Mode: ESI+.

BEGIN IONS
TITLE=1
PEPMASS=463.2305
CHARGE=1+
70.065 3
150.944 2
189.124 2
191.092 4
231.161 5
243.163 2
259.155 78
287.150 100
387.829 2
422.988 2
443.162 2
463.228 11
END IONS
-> No confident match or formula. Retention 3.6 min.

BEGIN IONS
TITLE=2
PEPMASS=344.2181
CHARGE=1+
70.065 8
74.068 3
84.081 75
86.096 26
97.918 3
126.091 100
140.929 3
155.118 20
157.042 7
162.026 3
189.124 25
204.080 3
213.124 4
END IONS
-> Ion C16H30N3O5+, likely [M+H]+ of C16H29N3O5; structure open. This ion alone may not settle the call. Confidence 0.73. Retention 3.7 min.
Assigned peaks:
  70.065 = C4H8N+
  84.081 = C5H10N+
  86.096 = C5H12N+
  126.091 = C7H12NO+
  155.118 = C8H15N2O+ loss of C8H15NO4
  189.124 = C8H17N2O3+ loss of C8H13NO2
  213.124 = C10H17N2O3+ loss of C6H13NO2

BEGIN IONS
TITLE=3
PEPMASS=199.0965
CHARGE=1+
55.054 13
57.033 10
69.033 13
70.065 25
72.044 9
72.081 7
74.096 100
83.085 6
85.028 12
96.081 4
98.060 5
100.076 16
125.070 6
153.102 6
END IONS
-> By mass alone: 153.102 C8H13N2O+, 125.070 C6H9N2O+, 85.028 C4H5O2+, 83.085 C6H11+, 70.065 C4H8N+, 69.033 C4H5O+, 57.033 C3H5O+, 55.054 C4H7+. Commonly read as 70.065 (proline immonium), though other structures fit. Retention 3.9 min.

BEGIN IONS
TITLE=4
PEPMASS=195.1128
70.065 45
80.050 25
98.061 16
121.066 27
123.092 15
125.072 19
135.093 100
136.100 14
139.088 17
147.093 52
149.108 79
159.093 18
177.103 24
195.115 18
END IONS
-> Ion C10H15N2O2+, likely [M+H]+ of C10H14N2O2; structure open. Confidence 0.81. Retention 3.0 min.
Chance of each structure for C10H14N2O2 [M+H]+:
  2-methylacetate-3,5,6-trimethylpyrazine, CC(=O)OCc1nc(C)c(C)nc1C, p=0.06
  3-(4,5,6,7-tetrahydro-1H-indazol-3-yl)propanoic acid, O=C(O)CCc1n[nH]c2c1CCCC2, p=0.06
  other, p=0.88
Assigned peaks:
  70.065 = C4H8N+ loss of C6H7NO2
  80.050 = C5H6N+ loss of C5H9NO2
  98.061 = C5H8NO+ loss of C5H7NO
  121.066 = C8H9O+ loss of C2H6N2O
  123.092 = C7H11N2+ loss of C3H4O2
  125.072 = C6H9N2O+ loss of C4H6O
  135.093 = C8H11N2+ loss of C2H4O2
  195.115 = precursor

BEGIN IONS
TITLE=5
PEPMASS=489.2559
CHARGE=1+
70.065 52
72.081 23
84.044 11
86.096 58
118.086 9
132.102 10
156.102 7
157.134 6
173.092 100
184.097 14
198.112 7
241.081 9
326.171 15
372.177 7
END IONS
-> Ion C21H37N4O9+, likely [M+H]+ of C21H36N4O9; structure open. Likely class: Carboxylic acids and derivatives. A better scan would help confirm this. Confidence 0.92. Retention 3.8 min.
Assigned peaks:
  70.065 = C4H8N+
  72.081 = C4H10N+
  84.044 = C4H6NO+
  86.096 = C5H12N+
  118.086 = C5H12NO2+
  132.102 = C6H14NO2+
  156.102 = C8H14NO2+
  157.134 = C8H17N2O+
  173.092 = C7H13N2O3+
  184.097 = C9H14NO3+
  198.112 = C10H16NO3+
  241.081 = C10H13N2O5+
  326.171 = C15H24N3O5+ loss of C6H13NO4

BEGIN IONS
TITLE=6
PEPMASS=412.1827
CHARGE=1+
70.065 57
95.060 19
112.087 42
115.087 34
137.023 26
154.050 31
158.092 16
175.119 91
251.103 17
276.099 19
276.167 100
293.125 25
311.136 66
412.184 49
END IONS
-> Ion C17H26N5O7+, likely [M+H]+ of C17H25N5O7; structure open. Likely class: Carboxylic acids and derivatives. Confidence 0.95. Retention 2.4 min.
Chance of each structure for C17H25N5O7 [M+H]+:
  Benarthin, CC(O)C(NC(=O)C(CCCNC(=N)N)NC(=O)c1cccc(O)c1O)C(=O)O, p=0.47
  other, p=0.53
Assigned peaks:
  70.065 = C4H8N+
  95.060 = C5H7N2+
  112.087 = C5H10N3+
  115.087 = C5H11N2O+
  137.023 = C7H5O3+
  154.050 = C7H8NO3+
  158.092 = C6H12N3O2+
  175.119 = C6H15N4O2+
  251.103 = C12H15N2O4+ loss of C5H11N3O3
  293.125 = C15H19NO5+•
  412.184 = precursor

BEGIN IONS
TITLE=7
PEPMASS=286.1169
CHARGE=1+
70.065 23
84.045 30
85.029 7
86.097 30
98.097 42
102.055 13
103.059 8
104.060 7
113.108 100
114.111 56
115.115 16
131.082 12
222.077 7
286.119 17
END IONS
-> By mass alone: 102.055 C4H8NO2+, 98.097 C6H12N+, 86.097 C5H12N+, 85.029 C4H5O2+, 84.045 C4H6NO+, 70.065 C4H8N+. Commonly read as 86.097 (leucine or isoleucine immonium), 84.045 (glutamate or glutamine fragment), 70.065 (proline immonium), though other structures fit. Retention 3.0 min.

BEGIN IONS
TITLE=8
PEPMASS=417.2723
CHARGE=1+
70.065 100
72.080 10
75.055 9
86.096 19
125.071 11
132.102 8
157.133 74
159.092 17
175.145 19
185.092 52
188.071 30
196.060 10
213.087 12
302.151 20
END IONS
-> By mass alone: 159.092 C10H11N2+, 157.133 C8H17N2O+, 132.102 C6H14NO2+, 125.071 C6H9N2O+, 86.096 C5H12N+, 75.055 C2H7N2O+, 72.080 C4H10N+, 70.065 C4H8N+. Commonly read as 159.092 (tryptophan immonium), 86.096 (leucine or isoleucine immonium), 70.065 (proline immonium), though other structures fit. Retention 3.6 min.

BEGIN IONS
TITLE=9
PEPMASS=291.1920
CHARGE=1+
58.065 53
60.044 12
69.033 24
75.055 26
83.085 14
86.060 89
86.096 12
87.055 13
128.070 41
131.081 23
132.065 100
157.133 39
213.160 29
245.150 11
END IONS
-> Ion C13H27N2O5+, likely [M+H]+ of C13H26N2O5; structure open. Likely class: Carboxylic acids and derivatives. Confidence 0.85. Retention 2.5 min.
Assigned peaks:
  58.065 = C3H8N+
  60.044 = C2H6NO+
  69.033 = C4H5O+
  75.055 = C2H7N2O+
  83.085 = C6H11+
  86.060 = C4H8NO+
  86.096 = C5H12N+
  87.055 = C3H7N2O+
  128.070 = C6H10NO2+ loss of C7H17NO3
  131.081 = C5H11N2O2+ loss of C8H16O3
  132.065 = C5H10NO3+ loss of C8H17NO2
  157.133 = C8H17N2O+ loss of C5H10O4
  213.160 = C11H21N2O2+ loss of C2H6O3
  245.150 = C11H21N2O4+ loss of C2H6O

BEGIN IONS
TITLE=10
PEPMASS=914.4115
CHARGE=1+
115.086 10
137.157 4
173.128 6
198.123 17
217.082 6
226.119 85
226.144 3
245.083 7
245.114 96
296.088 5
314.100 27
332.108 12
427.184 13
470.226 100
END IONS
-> By mass alone: 173.128 C8H17N2O2+, 115.086 C5H11N2O+. Retention 3.0 min.

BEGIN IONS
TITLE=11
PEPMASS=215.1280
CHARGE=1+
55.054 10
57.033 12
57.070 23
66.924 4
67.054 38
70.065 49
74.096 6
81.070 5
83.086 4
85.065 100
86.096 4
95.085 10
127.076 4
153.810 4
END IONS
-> By mass alone: 95.085 C7H11+, 85.065 C5H9O+, 74.096 C4H12N+, 70.065 C4H8N+, 67.054 C5H7+, 57.070 C4H9+, 57.033 C3H5O+, 55.054 C4H7+. Commonly read as 70.065 (proline immonium), though other structures fit. Retention 3.9 min.

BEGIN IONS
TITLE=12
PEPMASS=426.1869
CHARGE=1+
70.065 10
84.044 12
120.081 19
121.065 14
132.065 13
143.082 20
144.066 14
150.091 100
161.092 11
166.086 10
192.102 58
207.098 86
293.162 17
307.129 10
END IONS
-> Best ion formula, uncertain: C19H28N3O8+. Confidence 0.58. Retention 3.0 min.
Assigned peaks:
  70.065 = C4H8N+
  84.044 = C4H6NO+
  120.081 = C8H10N+
  121.065 = C8H9O+
  132.065 = C5H10NO3+
  143.082 = C6H11N2O2+
  144.066 = C6H10NO3+
  150.091 = C9H12NO+
  161.092 = C6H13N2O3+
  166.086 = C9H12NO2+
  192.102 = C11H14NO2+
  207.098 = C7H15N2O5+
  293.162 = C16H23NO4+•
  307.129 = C15H19N2O5+ loss of C4H9NO3

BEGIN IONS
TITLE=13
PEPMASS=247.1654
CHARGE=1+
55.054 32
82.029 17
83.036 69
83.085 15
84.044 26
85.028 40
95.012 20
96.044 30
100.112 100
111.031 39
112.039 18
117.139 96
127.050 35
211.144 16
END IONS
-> Ion C11H23N2O4+, likely [M+H]+ of C11H22N2O4; structure open. Confidence 0.86. Retention 4.0 min.
Assigned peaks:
  55.054 = C4H7+ loss of C7H16N2O4
  82.029 = C4H4NO+ loss of C7H19NO3
  83.085 = C6H11+ loss of C5H12N2O4
  84.044 = C4H6NO+ loss of C7H17NO3
  85.028 = C4H5O2+ loss of C7H18N2O2
  95.012 = C5H3O2+ loss of C6H20N2O2
  96.044 = C5H6NO+ loss of C6H17NO3
  100.112 = C6H14N+ loss of C5H9NO4
  111.031 = C5H5NO2+•
  112.039 = C5H6NO2+ loss of C6H17NO2
  117.139 = C6H17N2+ loss of C5H6O4
  127.050 = C5H7N2O2+ loss of C6H16O2
  211.144 = C11H19N2O2+ loss of 2 H2O

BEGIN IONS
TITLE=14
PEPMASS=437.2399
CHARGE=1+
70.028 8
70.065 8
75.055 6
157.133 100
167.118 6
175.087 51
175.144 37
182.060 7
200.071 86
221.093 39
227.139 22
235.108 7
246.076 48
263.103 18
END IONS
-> Candidate ion formulas, none certain: C21H33N4O6+ (100% of fragment height). By mass alone: 167.118 C9H15N2O+, 157.133 C8H17N2O+, 75.055 C2H7N2O+, 70.065 C4H8N+, 70.028 C3H4NO+. Retention 3.8 min.

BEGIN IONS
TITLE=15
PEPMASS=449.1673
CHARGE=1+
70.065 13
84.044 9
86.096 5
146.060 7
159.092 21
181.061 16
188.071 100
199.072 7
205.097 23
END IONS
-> [M+H]+ of C20H24N4O8; probably NC(CCC(=O)O)C(=O)NC(CC(=O)O)C(=O)NC(Cc1c[nH]c2ccccc12)C(=O)O or a near isomer. Likely class: Polypeptides. Confidence 0.71. Retention 3.2 min.
Chance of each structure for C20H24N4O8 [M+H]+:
  NC(CCC(=O)O)C(=O)NC(CC(=O)O)C(=O)NC(Cc1c[nH]c2ccccc12)C(=O)O, p=0.71
  other, p=0.29
Assigned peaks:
  70.065 = C4H8N+
  84.044 = C4H6NO+
  86.096 = C5H12N+
  146.060 = C9H8NO+
  159.092 = C10H11N2+
  181.061 = C8H9N2O3+
  188.071 = C11H10NO2+
  205.097 = C11H13N2O2+

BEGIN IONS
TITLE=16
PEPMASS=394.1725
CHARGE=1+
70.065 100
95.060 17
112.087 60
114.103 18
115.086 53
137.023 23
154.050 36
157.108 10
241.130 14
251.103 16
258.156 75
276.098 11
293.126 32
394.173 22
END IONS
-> Ion C17H24N5O6+, likely [M+H]+ of C17H23N5O6; structure open. Likely class: Carboxylic acids and derivatives. Confidence 0.90. Retention 2.7 min.
Assigned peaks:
  70.065 = C4H8N+
  95.060 = C5H7N2+
  112.087 = C5H10N3+
  114.103 = C5H12N3+
  115.086 = C5H11N2O+
  137.023 = C7H5O3+
  154.050 = C7H8NO3+
  157.108 = C6H13N4O+
  241.130 = C10H17N4O3+ loss of C7H7NO3
  251.103 = C12H15N2O4+ loss of C5H9N3O2
  258.156 = C10H20N5O3+ loss of C7H4O3
  276.098 = C13H14N3O4+ loss of C4H10N2O2
  293.126 = C15H19NO5+•
  394.173 = precursor

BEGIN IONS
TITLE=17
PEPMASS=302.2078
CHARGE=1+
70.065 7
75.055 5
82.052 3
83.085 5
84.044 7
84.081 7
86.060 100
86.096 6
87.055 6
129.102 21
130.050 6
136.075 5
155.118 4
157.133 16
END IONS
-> Best ion formula, uncertain: C14H28N3O4+. The call may need more than this one scan. Confidence 0.77. Retention 2.8 min.
Assigned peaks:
  70.065 = C4H8N+
  75.055 = C2H7N2O+
  83.085 = C6H11+
  84.044 = C4H6NO+
  84.081 = C5H10N+
  86.060 = C4H8NO+
  86.096 = C5H12N+
  87.055 = C3H7N2O+
  129.102 = C6H13N2O+ loss of C8H15NO3
  130.050 = C5H8NO3+ loss of C9H20N2O
  136.075 = C8H10NO+ loss of C6H18N2O3
  157.133 = C8H17N2O+ loss of C6H11NO3

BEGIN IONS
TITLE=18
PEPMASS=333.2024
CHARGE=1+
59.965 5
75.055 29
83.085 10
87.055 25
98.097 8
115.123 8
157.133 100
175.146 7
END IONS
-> Candidate ion formulas, none certain: C15H29N2O6+ (86% of fragment height). Top candidate: [M+H]+ of C15H28N2O6. Assuming C15H29N2O6+: fragments: 157.133 C8H17N2O+, 115.123 C6H15N2+, 98.097 C6H12N+, 87.055 C3H7N2O+, 83.085 C6H11+, 75.055 C2H7N2O+. Retention 3.8 min.

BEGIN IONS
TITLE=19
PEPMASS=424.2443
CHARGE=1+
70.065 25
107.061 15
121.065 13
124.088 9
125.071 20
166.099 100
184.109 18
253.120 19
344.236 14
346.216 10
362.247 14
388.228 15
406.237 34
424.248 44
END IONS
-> Best ion formula, uncertain: C21H34N3O6+. Confidence 0.51. Retention 2.7 min.
Assigned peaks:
  70.065 = C4H8N+
  107.061 = C6H7N2+
  121.065 = C8H9O+
  124.088 = C6H10N3+
  125.071 = C6H9N2O+
  166.099 = C10H14O2+•
  424.248 = precursor

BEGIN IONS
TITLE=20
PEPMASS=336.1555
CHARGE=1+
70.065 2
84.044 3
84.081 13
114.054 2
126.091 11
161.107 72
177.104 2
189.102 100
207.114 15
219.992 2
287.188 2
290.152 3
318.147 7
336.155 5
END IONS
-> Ion C16H22N3O5+, likely [M+H]+ of C16H21N3O5; structure open. Likely class: Carboxylic acids and derivatives. Confidence 0.73. Retention 3.3 min.
Assigned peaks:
  84.081 = C5H10N+
  126.091 = C7H12NO+
  161.107 = C10H13N2+ loss of C6H9NO5
  189.102 = C11H13N2O+ loss of C5H9NO4
  207.114 = C11H15N2O2+ loss of C5H7NO3
  336.155 = precursor

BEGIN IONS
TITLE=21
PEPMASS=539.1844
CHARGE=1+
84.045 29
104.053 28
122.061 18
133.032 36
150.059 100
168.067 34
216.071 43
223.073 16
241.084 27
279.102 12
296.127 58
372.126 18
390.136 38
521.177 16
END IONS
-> Ion C20H35N4O9S2+, likely [M+H]+ of C20H34N4O9S2; structure open. Likely class: Carboxylic acids and derivatives. Confidence 0.98. Retention 3.4 min.
Chance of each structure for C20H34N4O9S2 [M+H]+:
  CSCCC(NC(=O)CCC(N)C(=O)NC(CCC(=O)NC(CCSC)C(=O)O)C(=O)O)C(=O)O (in silico), p=0.20
  other, p=0.80
Assigned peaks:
  84.045 = C4H6NO+
  104.053 = C4H10NS+
  122.061 = C7H8NO+
  133.032 = C5H9O2S+
  216.071 = C5H14NO8+
  223.073 = C13H9N3O+•
  241.084 = C13H11N3O2+•
  372.126 = C12H26N3O6S2+ loss of C8H9NO3
  390.136 = C12H28N3O7S2+ loss of C8H7NO2

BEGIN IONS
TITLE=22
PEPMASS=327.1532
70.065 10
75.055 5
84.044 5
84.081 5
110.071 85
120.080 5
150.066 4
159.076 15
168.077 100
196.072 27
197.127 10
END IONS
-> By mass alone: 168.077 C7H10N3O2+, 159.076 C6H11N2O3+, 110.071 C5H8N3+, 84.081 C5H10N+, 70.065 C4H8N+. Commonly read as 110.071 (histidine immonium), though other structures fit. Retention 2.5 min.

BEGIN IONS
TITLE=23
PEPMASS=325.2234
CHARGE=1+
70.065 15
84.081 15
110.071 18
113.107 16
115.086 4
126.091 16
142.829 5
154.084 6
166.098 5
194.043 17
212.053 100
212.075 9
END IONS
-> Best ion formula, uncertain: C16H29N4O3+. This ion alone may not settle the call. Some main peaks are unassigned, so the spectrum may be mixed. Retention 3.5 min.

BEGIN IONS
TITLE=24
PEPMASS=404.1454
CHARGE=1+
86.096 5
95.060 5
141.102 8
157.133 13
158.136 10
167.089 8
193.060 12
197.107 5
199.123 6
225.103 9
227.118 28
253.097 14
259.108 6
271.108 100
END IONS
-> Candidate ion formulas, none certain: C19H22N3O7+ (88% of fragment height). Top candidate: [M+H]+ of C19H21N3O7. Assuming C19H22N3O7+: assigned ions: 271.108 C15H15N2O3+, 259.108 C14H15N2O3+, 253.097 C15H13N2O2+, 227.118 C14H15N2O+, 225.103 C14H13N2O+, 199.123 C13H15N2+, 197.107 C13H13N2+, 193.060 C9H9N2O3+, 141.102 C7H13N2O+, 95.060 C5H7N2+, 86.096 C5H12N+. Retention 3.5 min.

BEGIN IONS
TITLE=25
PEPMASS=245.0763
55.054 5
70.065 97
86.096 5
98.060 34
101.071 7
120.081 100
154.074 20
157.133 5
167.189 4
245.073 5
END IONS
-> Best ion formula, uncertain: C9H13N2O6+. Possibly formed in the source. Confidence 0.51. Retention 4.1 min.
Assigned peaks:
  55.054 = C4H7+ loss of C5H6N2O6
  70.065 = C4H8N+ loss of C5H5NO6
  98.060 = C5H8NO+ loss of C4H5NO5
  101.071 = C4H9N2O+ loss of C5H4O5
  120.081 = C8H10N+ loss of CH3NO6
  154.074 = C7H10N2O2+•

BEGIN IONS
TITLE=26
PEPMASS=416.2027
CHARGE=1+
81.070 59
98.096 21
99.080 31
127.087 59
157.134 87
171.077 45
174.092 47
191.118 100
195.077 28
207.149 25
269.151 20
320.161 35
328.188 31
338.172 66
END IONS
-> Candidate ion formulas, none certain: C18H30N3O8+ (89% of fragment height). By mass alone: 171.077 C7H11N2O3+, 157.134 C8H17N2O+, 127.087 C6H11N2O+, 99.080 C6H11O+, 98.096 C6H12N+, 81.070 C6H9+. Retention 3.1 min.

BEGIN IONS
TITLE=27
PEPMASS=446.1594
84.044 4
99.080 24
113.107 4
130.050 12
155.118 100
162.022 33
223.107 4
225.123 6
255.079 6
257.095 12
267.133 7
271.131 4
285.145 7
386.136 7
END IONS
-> By mass alone: 155.118 C8H15N2O+, 130.050 C5H8NO3+, 99.080 C6H11O+. Retention 2.6 min.

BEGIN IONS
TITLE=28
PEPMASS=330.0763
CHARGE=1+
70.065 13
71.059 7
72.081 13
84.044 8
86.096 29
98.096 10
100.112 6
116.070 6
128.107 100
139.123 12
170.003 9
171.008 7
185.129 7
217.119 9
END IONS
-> By mass alone: 139.123 C8H15N2+, 128.107 C7H14NO+, 116.070 C5H10NO2+, 100.112 C6H14N+, 98.096 C6H12N+, 86.096 C5H12N+, 84.044 C4H6NO+, 72.081 C4H10N+, 70.065 C4H8N+. Commonly read as 86.096 (leucine or isoleucine immonium), though other structures fit. Retention 3.9 min.

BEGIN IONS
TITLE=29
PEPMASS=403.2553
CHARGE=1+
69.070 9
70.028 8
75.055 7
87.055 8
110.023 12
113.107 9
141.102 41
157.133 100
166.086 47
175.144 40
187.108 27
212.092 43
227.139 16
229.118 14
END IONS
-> Ion C18H35N4O6+, likely [M+H]+ of C18H34N4O6; structure open. Confidence 0.85. Retention 3.5 min.
Assigned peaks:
  69.070 = C5H9+
  70.028 = C3H4NO+
  75.055 = C2H7N2O+
  87.055 = C3H7N2O+
  110.023 = C5H4NO2+
  113.107 = C6H13N2+
  141.102 = C7H13N2O+
  157.133 = C8H17N2O+
  166.086 = C9H12NO2+
  175.144 = C8H19N2O2+
  187.108 = C8H15N2O3+
  212.092 = C10H14NO4+ loss of C8H21N3O2
  227.139 = C11H19N2O3+ loss of C7H16N2O3
  229.118 = C10H17N2O4+ loss of C8H18N2O2

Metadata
Organism: Amycolatopsis japonicum
Mass spectrometer: Orbitrap ID-X
Preparation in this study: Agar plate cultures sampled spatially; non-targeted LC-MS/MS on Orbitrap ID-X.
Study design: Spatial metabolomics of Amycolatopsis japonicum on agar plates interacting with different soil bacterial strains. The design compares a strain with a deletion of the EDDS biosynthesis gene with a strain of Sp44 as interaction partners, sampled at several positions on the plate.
Sample: setting: agar plate
Title: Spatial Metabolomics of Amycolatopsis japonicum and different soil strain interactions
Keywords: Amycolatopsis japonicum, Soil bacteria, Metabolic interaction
